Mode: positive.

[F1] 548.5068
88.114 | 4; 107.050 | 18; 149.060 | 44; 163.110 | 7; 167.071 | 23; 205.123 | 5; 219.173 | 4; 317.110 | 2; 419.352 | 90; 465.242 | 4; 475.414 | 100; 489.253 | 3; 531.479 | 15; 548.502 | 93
[M+NH4]+ of C35H62O3; probably Irganox 1076, CCCCCCCCCCCCCCCCCCOC(=O)CCc1cc(C(C)(C)C)c(O)c(C(C)(C)C)c1 or a near isomer. Class: Fatty Acyls. Observed at 893 s.
Annotated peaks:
  m/z 548.502 precursor
  m/z 531.479 C35H63O3+ (NH3 lost)
  m/z 475.414 C31H55O3+ (C4H11N lost)
  m/z 419.352 C27H47O3+
  m/z 219.173 C15H23O+
  m/z 205.123 C13H17O2+
  m/z 167.071 C9H11O3+
  m/z 149.060 C9H9O2+
  m/z 107.050 C7H7O+
Chance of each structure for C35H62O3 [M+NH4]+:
  Irganox 1076, CCCCCCCCCCCCCCCCCCOC(=O)CCc1cc(C(C)(C)C)c(O)c(C(C)(C)C)c1 41%
  something else 59%

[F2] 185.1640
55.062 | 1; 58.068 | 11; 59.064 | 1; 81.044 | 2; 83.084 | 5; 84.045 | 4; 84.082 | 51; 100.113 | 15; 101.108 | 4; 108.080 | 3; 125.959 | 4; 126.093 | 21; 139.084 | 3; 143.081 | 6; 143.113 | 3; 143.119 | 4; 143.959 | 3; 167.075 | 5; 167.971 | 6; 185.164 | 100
Ion formula probably C10H21N2O+. This spectrum alone may not be enough to confirm it. Observed at 932 s.

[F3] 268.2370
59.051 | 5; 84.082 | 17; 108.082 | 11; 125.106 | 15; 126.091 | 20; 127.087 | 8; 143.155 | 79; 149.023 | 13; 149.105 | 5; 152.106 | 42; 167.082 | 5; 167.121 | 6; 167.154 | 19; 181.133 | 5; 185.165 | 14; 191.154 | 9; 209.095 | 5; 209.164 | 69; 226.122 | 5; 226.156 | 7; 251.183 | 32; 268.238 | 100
Losses from the precursor: C3H9N to 209.164. Low-mass fragments fit 167.154 C10H19N2+, 143.155 C8H19N2+. Tentative formulas, best first: C15H30N3O+ (score 0.15, explains 56%). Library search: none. Observed at 936 s.

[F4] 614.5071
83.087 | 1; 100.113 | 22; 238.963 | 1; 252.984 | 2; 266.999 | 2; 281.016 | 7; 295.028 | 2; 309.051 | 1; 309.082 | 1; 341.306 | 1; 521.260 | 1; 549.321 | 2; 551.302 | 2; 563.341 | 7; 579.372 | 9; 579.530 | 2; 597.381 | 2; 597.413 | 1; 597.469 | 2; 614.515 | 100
Low-mass fragments fit 100.113 C6H14N+, 83.087 C6H11+. Formula: undetermined. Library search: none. Observed at 967 s.

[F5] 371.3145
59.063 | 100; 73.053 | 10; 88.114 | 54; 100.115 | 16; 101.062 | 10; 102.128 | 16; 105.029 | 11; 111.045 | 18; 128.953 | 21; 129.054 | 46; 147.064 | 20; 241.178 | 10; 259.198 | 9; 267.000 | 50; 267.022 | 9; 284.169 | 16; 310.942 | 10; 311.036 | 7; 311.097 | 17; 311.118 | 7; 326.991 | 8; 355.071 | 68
Ion formula C22H43O4+; adduct and structure open. This scan alone may not settle the call. Observed at 1018 s.

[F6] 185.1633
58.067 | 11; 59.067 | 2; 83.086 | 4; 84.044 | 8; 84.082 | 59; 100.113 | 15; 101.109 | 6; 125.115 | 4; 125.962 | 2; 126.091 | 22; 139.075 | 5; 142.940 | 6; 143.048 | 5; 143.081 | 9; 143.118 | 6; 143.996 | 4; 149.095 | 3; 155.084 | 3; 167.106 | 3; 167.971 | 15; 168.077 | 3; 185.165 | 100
Ion formula probably C10H21N2O+. This scan alone may not settle the call. Observed at 1043 s.

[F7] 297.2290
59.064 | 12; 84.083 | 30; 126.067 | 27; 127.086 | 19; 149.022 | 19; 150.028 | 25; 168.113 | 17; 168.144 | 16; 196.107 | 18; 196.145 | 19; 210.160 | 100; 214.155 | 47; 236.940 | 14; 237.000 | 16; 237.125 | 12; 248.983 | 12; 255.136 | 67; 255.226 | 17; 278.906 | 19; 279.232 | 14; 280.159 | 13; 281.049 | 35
Formula: undetermined. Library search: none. Observed at 1049 s.

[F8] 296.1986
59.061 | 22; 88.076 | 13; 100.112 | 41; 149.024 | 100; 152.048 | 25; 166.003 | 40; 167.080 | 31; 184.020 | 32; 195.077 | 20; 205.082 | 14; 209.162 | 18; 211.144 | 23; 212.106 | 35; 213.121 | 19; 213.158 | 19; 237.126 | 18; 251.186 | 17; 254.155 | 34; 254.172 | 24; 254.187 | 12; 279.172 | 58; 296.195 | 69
Losses from the precursor: NH3 to 279.172, C3H9N to 237.126. Low-mass fragments fit 100.112 C6H14N+, 88.076 C4H10NO+, 59.061 C2H7N2+. Formula: undetermined. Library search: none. Observed at 1070 s.

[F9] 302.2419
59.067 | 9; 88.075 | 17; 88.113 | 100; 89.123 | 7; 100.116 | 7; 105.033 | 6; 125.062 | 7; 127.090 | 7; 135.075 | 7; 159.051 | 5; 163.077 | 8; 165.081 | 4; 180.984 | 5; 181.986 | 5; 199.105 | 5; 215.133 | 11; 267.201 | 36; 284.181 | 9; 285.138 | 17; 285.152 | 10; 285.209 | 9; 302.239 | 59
Low-mass fragments fit 88.113 C5H14N+, 88.075 C4H10NO+. Formula: undetermined. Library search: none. Observed at 1070 s.

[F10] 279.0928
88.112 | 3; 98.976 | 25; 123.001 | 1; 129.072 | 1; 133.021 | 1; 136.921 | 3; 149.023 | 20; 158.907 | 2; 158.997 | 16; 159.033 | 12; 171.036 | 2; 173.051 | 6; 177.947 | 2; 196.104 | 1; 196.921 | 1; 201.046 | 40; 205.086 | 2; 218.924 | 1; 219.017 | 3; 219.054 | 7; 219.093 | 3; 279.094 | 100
[M+H]+ of C18H15OP: Triphenylphosphine oxide, O=P(c1ccccc1)(c1ccccc1)c1ccccc1, or an isomer much like it. Observed at 1073 s.

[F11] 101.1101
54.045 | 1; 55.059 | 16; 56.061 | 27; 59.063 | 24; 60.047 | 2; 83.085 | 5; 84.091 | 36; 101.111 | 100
Losses from the precursor: C3H6 to 59.063. Formula: undetermined. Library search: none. Observed at 1075 s.

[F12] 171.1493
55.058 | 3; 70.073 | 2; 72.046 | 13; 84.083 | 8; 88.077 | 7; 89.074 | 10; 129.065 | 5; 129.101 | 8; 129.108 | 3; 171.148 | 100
Low-mass fragments fit 88.077 C4H10NO+. Formula: undetermined. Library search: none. Observed at 1075 s.

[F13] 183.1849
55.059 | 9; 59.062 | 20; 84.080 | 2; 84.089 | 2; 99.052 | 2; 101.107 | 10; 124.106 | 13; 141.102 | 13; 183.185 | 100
Ion formula probably C11H23N2+. This scan alone may not settle the call. Observed at 1075 s.

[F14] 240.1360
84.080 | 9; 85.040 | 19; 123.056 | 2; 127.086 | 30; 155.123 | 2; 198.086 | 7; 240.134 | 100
Low-mass fragments fit 85.040 C3H5N2O+, 84.080 C5H10N+. Possible markers: 84.080 (lysine or pipecolate immonium). Formula: undetermined. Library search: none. Observed at 1076 s.

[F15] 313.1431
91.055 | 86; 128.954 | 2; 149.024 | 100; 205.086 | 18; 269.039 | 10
[M+H]+ of C19H20O4; probably Benzyl butyl phthalate, CCCCOC(=O)c1ccccc1C(=O)OCc1ccccc1 or a near isomer. Class: Benzene and substituted derivatives. Observed at 1076 s.
Annotated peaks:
  m/z 205.086 C12H13O3+
  m/z 149.024 C8H5O3+
  m/z 91.055 C7H7+
Chance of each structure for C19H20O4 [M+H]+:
  Benzyl butyl phthalate, CCCCOC(=O)c1ccccc1C(=O)OCc1ccccc1 45%
  something else 55%

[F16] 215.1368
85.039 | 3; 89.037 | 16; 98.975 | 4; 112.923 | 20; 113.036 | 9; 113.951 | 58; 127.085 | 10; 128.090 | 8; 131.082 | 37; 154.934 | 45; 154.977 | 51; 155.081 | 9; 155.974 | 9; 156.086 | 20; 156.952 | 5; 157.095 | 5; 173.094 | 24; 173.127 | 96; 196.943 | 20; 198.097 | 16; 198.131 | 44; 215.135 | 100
Losses from the precursor: C2H2O to 173.127. Formula: undetermined. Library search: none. Observed at 1079 s.

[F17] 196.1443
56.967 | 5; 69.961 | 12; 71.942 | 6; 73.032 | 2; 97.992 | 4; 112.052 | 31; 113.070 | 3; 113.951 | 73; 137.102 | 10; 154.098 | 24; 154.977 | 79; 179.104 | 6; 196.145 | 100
Ion formula probably C10H18N3O+. This ion alone may not settle the call. Observed at 1080 s.

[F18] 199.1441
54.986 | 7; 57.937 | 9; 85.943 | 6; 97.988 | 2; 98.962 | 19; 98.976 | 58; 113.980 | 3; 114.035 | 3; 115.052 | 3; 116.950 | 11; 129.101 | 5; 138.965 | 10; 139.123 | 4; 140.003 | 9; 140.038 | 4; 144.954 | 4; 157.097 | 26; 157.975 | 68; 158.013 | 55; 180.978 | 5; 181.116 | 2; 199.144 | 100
Losses from the precursor: C3H6 to 157.097. Low-mass fragments fit 139.123 C8H15N2+. Formula: undetermined. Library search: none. Observed at 1081 s.

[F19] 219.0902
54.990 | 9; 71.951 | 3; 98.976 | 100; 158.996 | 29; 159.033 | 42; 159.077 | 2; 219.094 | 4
Likely metal adduct ion. Observed at 1083 s.

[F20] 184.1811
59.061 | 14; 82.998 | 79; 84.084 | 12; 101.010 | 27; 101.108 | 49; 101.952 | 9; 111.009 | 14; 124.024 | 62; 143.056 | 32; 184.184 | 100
Low-mass fragments fit 101.108 C5H13N2+, 59.061 C2H7N2+. Formula: undetermined. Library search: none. Observed at 1085 s.

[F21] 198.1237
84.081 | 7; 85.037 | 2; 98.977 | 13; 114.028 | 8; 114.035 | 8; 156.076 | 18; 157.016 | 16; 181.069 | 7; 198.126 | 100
Losses from the precursor: C3H6 to 156.076. Low-mass fragments fit 156.076 C6H10N3O2+, 84.081 C5H10N+. Possible markers: 84.081 (lysine or pipecolate immonium). Formula: undetermined. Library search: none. Observed at 1086 s.

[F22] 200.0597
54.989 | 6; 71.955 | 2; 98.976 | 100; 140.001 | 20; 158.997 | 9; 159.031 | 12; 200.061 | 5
Likely calcium adduct ion: CaC7H14NO3+. Observed at 1086 s.

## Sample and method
Organism: Homo sapiens
Treatment: peak exercise
Clinical group: scleroderma, low risk of PAH
Method: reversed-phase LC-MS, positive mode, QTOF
Material: plasma
Project: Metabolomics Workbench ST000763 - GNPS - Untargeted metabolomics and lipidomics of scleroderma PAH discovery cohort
